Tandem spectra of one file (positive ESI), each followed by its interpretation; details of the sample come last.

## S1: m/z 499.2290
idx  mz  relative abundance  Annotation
1  150.0705  0.08
2  152.0446  0.14
3  239.1346  0.09
4  256.0220  0.10  C10H8O8+•
5  261.1109  1.00
6  262.1093  0.21
7  340.1422  0.10
8  365.2400  0.09
9  367.0087  0.08
10  382.8039  0.09
Ion formula probably C26H36NaO8+. This scan alone may not settle the call. Confidence 0.69. Eluted at 304 s.

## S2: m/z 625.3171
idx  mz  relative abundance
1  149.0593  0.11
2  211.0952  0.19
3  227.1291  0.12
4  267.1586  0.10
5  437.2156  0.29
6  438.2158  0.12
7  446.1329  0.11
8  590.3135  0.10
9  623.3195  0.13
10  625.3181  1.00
Ion formula probably C30H50NaO12+. Another ion of the same compound would help confirm this. Eluted at 372 s.

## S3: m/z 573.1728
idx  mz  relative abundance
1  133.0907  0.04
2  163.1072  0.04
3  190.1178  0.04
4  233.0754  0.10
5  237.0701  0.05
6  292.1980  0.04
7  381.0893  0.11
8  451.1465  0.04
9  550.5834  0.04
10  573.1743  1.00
Fragments with one fitting formula: 163.1072 C6H15N2O3+. Eluted at 427 s.

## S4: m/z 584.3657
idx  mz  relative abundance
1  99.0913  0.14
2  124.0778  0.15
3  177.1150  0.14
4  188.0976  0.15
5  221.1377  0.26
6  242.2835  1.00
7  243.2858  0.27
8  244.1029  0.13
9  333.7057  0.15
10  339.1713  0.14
Fragments with one fitting formula: 99.0913 C5H11N2+. Eluted at 429 s.

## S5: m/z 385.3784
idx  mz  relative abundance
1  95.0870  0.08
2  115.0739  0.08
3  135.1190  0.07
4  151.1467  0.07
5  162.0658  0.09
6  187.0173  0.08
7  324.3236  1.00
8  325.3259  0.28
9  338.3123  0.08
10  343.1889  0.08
Ion formula probably C23H49N2O2+. This scan alone may not settle the call. Eluted at 463 s.

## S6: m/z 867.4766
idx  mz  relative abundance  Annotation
1  227.8151  0.07
2  235.1369  0.06
3  244.0970  0.06
4  325.2020  0.07  C18H29O5+
5  351.2299  0.07
6  424.2762  0.07
7  445.2303  1.00
8  445.2920  0.08
9  446.2433  0.19
10  447.2489  0.12
[2M+Na]+ of C20H39O7P; best candidate, uncertain: dibutyl 2-dibutoxyphosphorylbutanedioate, CCCCOC(=O)CC(C(=O)OCCCC)P(=O)(OCCCC)OCCCC. Another ion of the same compound would help confirm this. Confidence 0.51. Eluted at 476 s.

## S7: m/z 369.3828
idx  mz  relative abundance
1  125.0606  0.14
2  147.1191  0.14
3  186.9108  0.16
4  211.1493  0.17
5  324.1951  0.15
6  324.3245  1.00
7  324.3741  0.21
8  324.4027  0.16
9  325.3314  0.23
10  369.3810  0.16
C23H49N2O+; most likely C23H48N2O as [M+H]+. No structure assigned. Eluted at 503 s.

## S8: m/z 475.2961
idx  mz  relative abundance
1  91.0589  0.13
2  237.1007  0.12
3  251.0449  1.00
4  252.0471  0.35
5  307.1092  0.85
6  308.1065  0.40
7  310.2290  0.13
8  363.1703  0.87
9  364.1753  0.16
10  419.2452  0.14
Ion formula probably C28H44O4P+. This scan alone may not settle the call. Eluted at 520 s.

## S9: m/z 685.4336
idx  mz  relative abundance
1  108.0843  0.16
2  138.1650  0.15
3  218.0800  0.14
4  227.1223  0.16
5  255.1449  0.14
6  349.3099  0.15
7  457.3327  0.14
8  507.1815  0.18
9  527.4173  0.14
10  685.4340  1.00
Ion formula C42H63NaO4P+; adduct and structure open. Another ion of the same compound would help confirm this. Eluted at 565 s.

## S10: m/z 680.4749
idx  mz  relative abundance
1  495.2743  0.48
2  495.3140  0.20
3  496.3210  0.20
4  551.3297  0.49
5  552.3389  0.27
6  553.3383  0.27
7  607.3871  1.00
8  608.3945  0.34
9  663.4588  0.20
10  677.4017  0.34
Ion formula probably C42H67NO4P+. This scan alone may not settle the call. Eluted at 577 s.

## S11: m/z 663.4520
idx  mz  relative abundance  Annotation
1  258.1606  0.10
2  439.2049  0.38  C26H32O4P+
3  440.2079  0.10
4  495.2670  1.00  C30H40O4P+ loss of C12H24
5  496.2662  0.39
6  551.3287  0.60  C34H48O4P+ loss of C8H16
7  552.3304  0.29
8  607.3926  0.27  C38H56O4P+ loss of C4H8
9  608.3931  0.26
10  663.4598  0.20  C42H64O4P+ (precursor)
Likely Tris(2,4-di-tert-butylphenyl)phosphate, CC(C)(C)c1ccc(OP(=O)(Oc2ccc(C(C)(C)C)cc2C(C)(C)C)Oc2ccc(C(C)(C)C)cc2C(C)(C)C)c(C(C)(C)C)c1 (C42H63O4P, [M+H]+). Class: Organic phosphoric acids and derivatives. Confidence 0.80. Eluted at 578 s.
Chance of each structure for C42H63O4P [M+H]+: 0.80 Tris(2,4-di-tert-butylphenyl)phosphate, CC(C)(C)c1ccc(OP(=O)(Oc2ccc(C(C)(C)C)cc2C(C)(C)C)Oc2ccc(C(C)(C)C)cc2C(C)(C)C)c(C(C)(C)C)c1 | 0.20 not listed

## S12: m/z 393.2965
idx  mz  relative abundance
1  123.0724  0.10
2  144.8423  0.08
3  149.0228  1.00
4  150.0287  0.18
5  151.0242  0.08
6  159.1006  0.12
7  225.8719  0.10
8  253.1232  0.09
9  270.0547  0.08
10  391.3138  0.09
Ion formula C22H42NaO4+; adduct and structure open. This scan alone may not settle the call. Eluted at 592 s.

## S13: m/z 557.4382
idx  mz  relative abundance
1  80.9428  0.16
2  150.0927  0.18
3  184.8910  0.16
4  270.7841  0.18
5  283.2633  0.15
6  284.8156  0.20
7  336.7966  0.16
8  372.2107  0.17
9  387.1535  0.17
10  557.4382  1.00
Ion formula probably C30H62NaO7+. Another ion of the same compound would help confirm this. Much of the strong signal is not assigned to this ion. Eluted at 611 s.

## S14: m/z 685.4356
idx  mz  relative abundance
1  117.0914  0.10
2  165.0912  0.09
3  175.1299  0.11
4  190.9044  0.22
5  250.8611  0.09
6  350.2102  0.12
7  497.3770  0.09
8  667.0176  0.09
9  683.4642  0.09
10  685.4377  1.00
Ion formula probably C42H63NaO4P+. Another ion of the same compound would help confirm this. Eluted at 615 s.

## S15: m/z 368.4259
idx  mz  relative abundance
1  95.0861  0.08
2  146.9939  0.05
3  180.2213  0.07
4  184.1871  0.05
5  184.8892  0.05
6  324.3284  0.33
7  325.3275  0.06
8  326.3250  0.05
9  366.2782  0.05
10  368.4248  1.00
Ion formula probably C25H54N+. This scan alone may not settle the call. Eluted at 630 s.

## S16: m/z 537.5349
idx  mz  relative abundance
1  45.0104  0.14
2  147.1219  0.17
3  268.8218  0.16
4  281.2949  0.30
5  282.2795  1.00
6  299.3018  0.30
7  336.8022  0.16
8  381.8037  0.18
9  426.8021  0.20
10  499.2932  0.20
Ion formula probably C34H69N2O2+. Much of the strong signal is not assigned to this ion. Eluted at 637 s.

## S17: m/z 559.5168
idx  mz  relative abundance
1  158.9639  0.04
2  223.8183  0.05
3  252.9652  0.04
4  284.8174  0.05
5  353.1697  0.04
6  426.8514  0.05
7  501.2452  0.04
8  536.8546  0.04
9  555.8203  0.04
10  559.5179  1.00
Ion formula probably C34H68N2NaO2+. Another ion of the same compound would help confirm this. Eluted at 640 s.

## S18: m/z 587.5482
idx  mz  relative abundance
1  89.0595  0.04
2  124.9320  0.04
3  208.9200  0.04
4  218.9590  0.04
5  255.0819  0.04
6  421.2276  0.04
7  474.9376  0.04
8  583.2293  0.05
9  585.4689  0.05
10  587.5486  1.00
Ion formula probably C36H72N2NaO2+. Another ion of the same compound would help confirm this. Eluted at 645 s.

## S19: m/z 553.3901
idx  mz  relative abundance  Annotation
1  87.0411  0.02
2  263.1963  0.10
3  264.2019  0.02
4  313.1805  1.00  C15H30NaO3S+
5  314.1830  0.19
6  315.1762  0.06
7  550.6276  0.02
8  553.3903  0.36  C30H58NaO5S+ (precursor)
Ion formula probably C30H58NaO5S+. Confidence 0.71. Eluted at 661 s.
Chance of each structure for C30H58O5S [M+Na]+: 0.37 Didodecyl 3,3'-sulphinylbispropionate, CCCCCCCCCCCCOC(=O)CC[S+]([O-])CCC(=O)OCCCCCCCCCCCC | 0.63 not listed

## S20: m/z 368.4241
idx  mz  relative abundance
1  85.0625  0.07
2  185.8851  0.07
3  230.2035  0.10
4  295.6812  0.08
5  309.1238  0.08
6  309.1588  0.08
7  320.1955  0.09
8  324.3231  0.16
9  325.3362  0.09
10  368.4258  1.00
Ion formula probably C25H54N+. This scan alone may not settle the call. Eluted at 661 s.

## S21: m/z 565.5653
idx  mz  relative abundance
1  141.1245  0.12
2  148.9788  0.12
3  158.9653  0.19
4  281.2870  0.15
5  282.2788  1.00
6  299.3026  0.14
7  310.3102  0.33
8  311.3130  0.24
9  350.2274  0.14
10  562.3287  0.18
Ion formula probably C36H73N2O2+. Much of the strong signal is not assigned to this ion. Eluted at 668 s.

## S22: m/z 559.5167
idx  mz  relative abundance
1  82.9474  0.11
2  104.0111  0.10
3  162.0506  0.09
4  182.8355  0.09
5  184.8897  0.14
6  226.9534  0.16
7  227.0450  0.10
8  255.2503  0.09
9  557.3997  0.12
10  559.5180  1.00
Ion formula probably C34H68N2NaO2+. Another ion of the same compound would help confirm this. Eluted at 671 s.

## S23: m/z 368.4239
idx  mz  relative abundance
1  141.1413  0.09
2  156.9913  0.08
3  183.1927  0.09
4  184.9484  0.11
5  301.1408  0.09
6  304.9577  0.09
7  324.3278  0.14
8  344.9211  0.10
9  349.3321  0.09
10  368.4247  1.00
Ion formula probably C25H54N+. This scan alone may not settle the call. Eluted at 691 s.

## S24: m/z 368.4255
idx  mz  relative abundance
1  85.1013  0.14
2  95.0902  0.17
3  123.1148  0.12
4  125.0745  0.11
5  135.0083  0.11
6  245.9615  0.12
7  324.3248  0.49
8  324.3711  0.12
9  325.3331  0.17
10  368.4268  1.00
Ion formula probably C25H54N+. This scan alone may not settle the call. Much of the strong signal is not assigned to this ion. Eluted at 725 s.

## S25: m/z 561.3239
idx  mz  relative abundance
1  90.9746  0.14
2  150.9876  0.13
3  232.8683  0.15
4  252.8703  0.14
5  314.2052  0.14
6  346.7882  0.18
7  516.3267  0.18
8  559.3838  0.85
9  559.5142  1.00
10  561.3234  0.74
Not annotated. Eluted at 746 s.

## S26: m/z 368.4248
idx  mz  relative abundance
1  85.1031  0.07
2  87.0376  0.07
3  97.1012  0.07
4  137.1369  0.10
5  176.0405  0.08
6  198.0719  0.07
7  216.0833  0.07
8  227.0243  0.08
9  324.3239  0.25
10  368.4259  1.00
Ion formula probably C25H54N+. This scan alone may not settle the call. Eluted at 754 s.

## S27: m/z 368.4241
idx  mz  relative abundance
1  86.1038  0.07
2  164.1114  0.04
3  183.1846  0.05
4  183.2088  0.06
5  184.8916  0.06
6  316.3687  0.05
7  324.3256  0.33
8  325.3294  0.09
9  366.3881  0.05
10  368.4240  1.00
Ion formula probably C25H54N+. This scan alone may not settle the call. Eluted at 788 s.

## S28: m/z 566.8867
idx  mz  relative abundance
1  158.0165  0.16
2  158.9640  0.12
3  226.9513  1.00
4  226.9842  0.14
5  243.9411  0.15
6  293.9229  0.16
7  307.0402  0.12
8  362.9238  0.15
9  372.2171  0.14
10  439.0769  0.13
Likely inorganic or metal-containing ion. This scan alone may not settle the call. Confidence 0.55. Eluted at 789 s.

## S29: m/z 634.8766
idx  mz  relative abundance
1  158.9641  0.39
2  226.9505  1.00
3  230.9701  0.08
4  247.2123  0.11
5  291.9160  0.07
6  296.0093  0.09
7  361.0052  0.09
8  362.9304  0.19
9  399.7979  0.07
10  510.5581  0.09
Likely inorganic or metal-containing ion. This scan alone may not settle the call. Confidence 0.78. Eluted at 791 s.

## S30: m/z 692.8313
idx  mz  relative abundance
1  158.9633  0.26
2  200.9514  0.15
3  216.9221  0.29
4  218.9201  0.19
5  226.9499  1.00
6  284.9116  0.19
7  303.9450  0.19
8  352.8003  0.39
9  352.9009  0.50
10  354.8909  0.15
Likely inorganic or metal-containing ion. Confidence 0.65. Eluted at 791 s.

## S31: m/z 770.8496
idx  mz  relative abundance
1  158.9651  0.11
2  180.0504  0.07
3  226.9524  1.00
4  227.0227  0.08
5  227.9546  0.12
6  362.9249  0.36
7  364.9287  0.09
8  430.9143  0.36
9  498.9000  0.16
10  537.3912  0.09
Probably not a sample metabolite as such: salt cluster ion, C11H7O18F6Na10+. This scan alone may not settle the call. Confidence 0.88. Eluted at 792 s.

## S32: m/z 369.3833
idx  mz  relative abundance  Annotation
1  100.9703  0.16
2  123.1167  0.13  C9H15+
3  124.0879  0.40
4  126.9688  0.13
5  167.8972  0.14
6  247.2316  0.13
7  253.1584  0.12
8  268.2745  0.17
9  314.1846  0.14
10  324.3254  1.00  C21H42NO+ loss of C2H7N
C23H49N2O+; most likely C23H48N2O as [M+H]+. No structure assigned. Confidence 0.75. Eluted at 801 s.
Chance of each structure for C23H48N2O [M+H]+: 0.34 Stearamidopropyl dimethylamine, CCCCCCCCCCCCCCCCCC(=O)NCCCN(C)C | 0.22 N-[3-(dimethylamino)propyl]-16-methylheptadecanamide, CC(C)CCCCCCCCCCCCCCC(=O)NCCCN(C)C | 0.05 N-[1-(dimethylamino)propan-2-yl]octadecanamide, CCCCCCCCCCCCCCCCCC(=O)NC(C)CN(C)C | 0.39 not listed

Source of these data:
Species: Mus musculus
Instrument: maXis
Health: healthy
Extract: ethanol-water (9:1)
Sex: female
Method: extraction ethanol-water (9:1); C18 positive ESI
Genotype: germ free
Study: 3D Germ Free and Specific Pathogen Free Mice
Keywords: mouse
